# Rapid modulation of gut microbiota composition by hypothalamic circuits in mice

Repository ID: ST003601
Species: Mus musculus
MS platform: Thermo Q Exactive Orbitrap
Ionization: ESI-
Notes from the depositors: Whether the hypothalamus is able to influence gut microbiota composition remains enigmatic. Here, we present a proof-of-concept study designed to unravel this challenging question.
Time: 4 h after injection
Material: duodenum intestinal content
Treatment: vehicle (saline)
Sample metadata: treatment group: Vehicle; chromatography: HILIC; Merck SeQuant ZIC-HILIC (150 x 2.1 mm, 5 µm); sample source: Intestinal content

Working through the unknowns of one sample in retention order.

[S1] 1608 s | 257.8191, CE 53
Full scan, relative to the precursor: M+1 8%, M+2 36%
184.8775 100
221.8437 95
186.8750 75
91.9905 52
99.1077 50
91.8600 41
Reads as inorganic or metal-containing ion. Estimated probability 0.80.

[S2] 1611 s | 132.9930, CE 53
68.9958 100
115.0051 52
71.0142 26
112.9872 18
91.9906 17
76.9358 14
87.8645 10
Fragments with one fitting formula: 71.0142 C3H3O2-. No confident formula. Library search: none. The spectrum may be mixed.

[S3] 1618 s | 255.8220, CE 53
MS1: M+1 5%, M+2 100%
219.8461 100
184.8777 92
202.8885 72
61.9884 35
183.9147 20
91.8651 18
Reads as inorganic or metal-containing ion. Estimated probability 0.80.

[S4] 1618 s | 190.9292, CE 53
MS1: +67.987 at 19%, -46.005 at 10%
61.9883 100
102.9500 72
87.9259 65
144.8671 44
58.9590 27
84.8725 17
Reads as inorganic or metal-containing ion. Estimated probability 0.80.

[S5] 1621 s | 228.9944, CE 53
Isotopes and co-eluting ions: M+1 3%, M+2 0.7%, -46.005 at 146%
68.9958 100 CF3- loss of C3H3F3O4
112.9870 28
182.9895 8 C3HF6O2- loss of CH2O2
Tentative composition C4H3F6O4-. Estimated probability 0.84.

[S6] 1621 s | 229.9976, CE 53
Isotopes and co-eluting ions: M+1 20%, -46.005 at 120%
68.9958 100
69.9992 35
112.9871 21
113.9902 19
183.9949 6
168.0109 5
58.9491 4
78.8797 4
Composition C4H3F6O4-; not identified further. The selected precursor is its M+1 isotope peak. Estimated probability 0.91.

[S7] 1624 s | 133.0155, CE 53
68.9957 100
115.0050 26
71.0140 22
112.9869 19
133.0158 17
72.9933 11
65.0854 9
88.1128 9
Tentative composition C5HN4O-. This scan alone may not settle the call. Some main peaks are unassigned, so the spectrum may be mixed. The spectrum may be mixed.

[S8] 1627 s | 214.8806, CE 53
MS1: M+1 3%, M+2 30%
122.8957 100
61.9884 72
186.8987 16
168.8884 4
Reads as inorganic or metal-containing ion. Estimated probability 0.80.

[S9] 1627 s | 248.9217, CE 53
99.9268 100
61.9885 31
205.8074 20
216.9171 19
Reads as inorganic or metal-containing ion. Estimated probability 0.65.

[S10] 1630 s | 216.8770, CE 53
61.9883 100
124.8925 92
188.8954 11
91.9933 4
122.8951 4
Reads as inorganic or metal-containing ion. Estimated probability 0.80.

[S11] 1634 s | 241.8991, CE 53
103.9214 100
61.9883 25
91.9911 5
Reads as inorganic or metal-containing ion. Estimated probability 0.80.

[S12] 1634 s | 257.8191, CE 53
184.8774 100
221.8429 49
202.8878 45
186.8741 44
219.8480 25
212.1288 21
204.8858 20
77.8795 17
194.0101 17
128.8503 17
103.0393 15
Reads as inorganic or metal-containing ion. Estimated probability 0.80.

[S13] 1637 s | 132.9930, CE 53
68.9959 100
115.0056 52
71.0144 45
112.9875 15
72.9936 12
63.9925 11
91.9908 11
Fragments with one fitting formula: 71.0144 C3H3O2-. No confident formula. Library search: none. The spectrum may be mixed.

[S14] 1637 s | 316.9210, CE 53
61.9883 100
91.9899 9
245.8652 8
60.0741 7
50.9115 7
Tentative composition C7H8ClO6P2S-. Some main peaks are unassigned, so the spectrum may be mixed.

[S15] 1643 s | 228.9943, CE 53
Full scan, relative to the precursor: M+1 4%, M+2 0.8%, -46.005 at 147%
68.9959 100 CF3- loss of C3H3F3O4
112.9870 30
182.9896 9 C3HF6O2- loss of CH2O2
Tentative composition C4H3F6O4-. Estimated probability 0.84.

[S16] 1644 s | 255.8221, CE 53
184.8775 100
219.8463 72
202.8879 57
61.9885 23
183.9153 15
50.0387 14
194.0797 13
Reads as inorganic or metal-containing ion. Estimated probability 0.80.

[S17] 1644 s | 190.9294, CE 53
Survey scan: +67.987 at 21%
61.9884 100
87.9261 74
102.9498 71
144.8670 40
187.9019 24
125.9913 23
Reads as inorganic or metal-containing ion. Estimated probability 0.80.

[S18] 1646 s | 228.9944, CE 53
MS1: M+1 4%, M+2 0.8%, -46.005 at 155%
68.9958 100 CF3- loss of C3H3F3O4
69.9993 30
113.9907 20
112.9877 17
183.9942 5
195.1353 5
212.1748 4
79.9287 4
55.0370 4
Composition C4H3F6O4-; not identified further. Likely class: Organooxygen compounds. This scan alone may not settle the call. Estimated probability 0.97.

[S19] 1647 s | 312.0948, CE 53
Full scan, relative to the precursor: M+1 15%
134.0487 100 C7H6N2O-•
91.9922 81
107.0377 55 C6H5NO-•
154.9006 32
196.9996 30
Tentatively Adenosine, Nc1ncnc2c1ncn2C1OC(CO)C(O)C1O or a related isomer (C10H13N5O4, [M+HCOO]-). Estimated probability 0.52.
Structure candidates for C10H13N5O4 [M+HCOO]-, most likely first: Adenosine, Nc1ncnc2c1ncn2C1OC(CO)C(O)C1O 0.41 | other 0.59

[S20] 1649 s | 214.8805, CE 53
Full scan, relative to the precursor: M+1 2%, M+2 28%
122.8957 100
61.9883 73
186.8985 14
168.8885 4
Reads as inorganic or metal-containing ion. This scan alone may not settle the call. Estimated probability 0.77.

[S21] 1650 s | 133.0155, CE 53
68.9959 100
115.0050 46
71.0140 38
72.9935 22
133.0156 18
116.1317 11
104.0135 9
Tentative composition C5HN4O-. This scan alone may not settle the call. Some main peaks are unassigned, so the spectrum may be mixed. The spectrum may be mixed.

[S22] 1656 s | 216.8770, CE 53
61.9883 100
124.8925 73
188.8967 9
Reads as inorganic or metal-containing ion. Estimated probability 0.80.

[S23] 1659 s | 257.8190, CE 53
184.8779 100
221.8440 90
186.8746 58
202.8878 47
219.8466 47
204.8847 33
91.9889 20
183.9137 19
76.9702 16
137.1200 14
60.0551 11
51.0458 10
Reads as inorganic or metal-containing ion. Estimated probability 0.80.

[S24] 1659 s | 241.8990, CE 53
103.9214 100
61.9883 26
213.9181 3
Reads as inorganic or metal-containing ion. Estimated probability 0.80.

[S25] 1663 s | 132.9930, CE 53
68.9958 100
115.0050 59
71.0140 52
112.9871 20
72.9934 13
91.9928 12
Fragments with one fitting formula: 71.0140 C3H3O2-. No confident formula. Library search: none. The spectrum may be mixed.

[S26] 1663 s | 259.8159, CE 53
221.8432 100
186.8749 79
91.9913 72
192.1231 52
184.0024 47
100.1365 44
Reads as inorganic or metal-containing ion. This scan alone may not settle the call. Estimated probability 0.78.

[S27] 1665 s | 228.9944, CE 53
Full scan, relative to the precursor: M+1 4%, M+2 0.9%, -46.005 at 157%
68.9958 100 CF3- loss of C3H3F3O4
112.9871 30
182.9896 9 C3HF6O2- loss of CH2O2
Tentative composition C4H3F6O4-. Estimated probability 0.84.

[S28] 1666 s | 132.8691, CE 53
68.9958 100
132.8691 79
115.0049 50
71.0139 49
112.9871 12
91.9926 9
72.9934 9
No confident formula. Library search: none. The spectrum may be mixed.

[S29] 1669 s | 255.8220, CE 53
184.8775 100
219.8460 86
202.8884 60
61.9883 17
Reads as inorganic or metal-containing ion. Estimated probability 0.80.
